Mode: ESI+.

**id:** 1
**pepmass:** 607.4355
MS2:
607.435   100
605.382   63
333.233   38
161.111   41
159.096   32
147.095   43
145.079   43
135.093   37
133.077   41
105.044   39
No formula scored well. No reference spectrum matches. Elutes at 512 s.

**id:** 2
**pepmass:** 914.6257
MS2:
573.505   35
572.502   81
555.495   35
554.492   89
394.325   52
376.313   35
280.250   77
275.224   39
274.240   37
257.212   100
No formula scored well. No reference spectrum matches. Elutes at 524 s.

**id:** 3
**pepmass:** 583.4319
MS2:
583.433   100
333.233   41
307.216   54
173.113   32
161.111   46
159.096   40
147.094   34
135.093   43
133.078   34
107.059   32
No formula scored well. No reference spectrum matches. Elutes at 512 s.

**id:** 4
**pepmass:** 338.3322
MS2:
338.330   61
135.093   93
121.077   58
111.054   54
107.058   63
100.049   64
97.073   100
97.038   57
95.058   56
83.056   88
No formula scored well. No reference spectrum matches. Elutes at 524 s.

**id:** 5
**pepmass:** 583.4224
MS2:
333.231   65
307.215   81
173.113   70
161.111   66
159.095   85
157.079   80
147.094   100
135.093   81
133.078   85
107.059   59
No formula scored well. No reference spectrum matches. Elutes at 510 s.

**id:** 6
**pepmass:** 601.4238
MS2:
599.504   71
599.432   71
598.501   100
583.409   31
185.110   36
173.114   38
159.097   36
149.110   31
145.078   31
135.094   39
No formula scored well. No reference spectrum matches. Elutes at 517 s.

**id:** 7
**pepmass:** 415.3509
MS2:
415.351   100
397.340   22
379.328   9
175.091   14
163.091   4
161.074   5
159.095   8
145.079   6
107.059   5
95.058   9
Neutral losses: H2O to 397.340. No formula scored well. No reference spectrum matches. Elutes at 517 s.

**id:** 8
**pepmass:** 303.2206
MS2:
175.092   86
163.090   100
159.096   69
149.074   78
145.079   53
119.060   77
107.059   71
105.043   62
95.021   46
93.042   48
No formula scored well. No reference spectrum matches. Elutes at 509 s.

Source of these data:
Organism or sample type: Sarcophyton glaucum
Acquired on: maXis
Preparation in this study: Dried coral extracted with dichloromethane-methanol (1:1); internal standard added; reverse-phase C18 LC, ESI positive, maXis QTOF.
Sample metadata: latitude and longitude as deposited: 7.08 N, 134.26 E; method: C18 reverse phase, ESI positive, maXis; genotype: clade D; material: soft coral tissue, dried; extract: dichloromethane-methanol (1:1)
Dataset: Sarcophyton coral samples from Palau
Tags: coral
